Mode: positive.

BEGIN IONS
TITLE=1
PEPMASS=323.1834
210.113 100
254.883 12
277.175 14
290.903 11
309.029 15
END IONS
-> Candidate ion formulas, none certain: C13H27N2O7+ 0.11. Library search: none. Retention time: 2.7 min.

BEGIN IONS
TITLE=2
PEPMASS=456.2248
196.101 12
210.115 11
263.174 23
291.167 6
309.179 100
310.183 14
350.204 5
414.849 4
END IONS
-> No formula scored well. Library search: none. Retention time: 3.3 min.

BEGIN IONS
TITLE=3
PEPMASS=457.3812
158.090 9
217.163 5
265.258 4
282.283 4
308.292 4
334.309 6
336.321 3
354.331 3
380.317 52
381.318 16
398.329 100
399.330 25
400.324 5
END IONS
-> Candidate ion formulas, none certain: C29H49N2O2+ 0.12. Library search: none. Retention time: 4.9 min.

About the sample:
Listed for the study as a whole: Streptomyces cattleya RLe1, Streptomyces mobaraensis RLe3, Streptomyces albospinus RLe7, Streptomyces lividans RLe9
Instrument: micrOTOF-Q II
Sample metadata: medium: solid medium; time: 96 hours
Study: Lychnophora ericoides Endophytes Coculture 02
Tags: Lychnophora ericoides, Actinobacteria, Endophytes, Fungi, Streptomyces, Kitasatospora
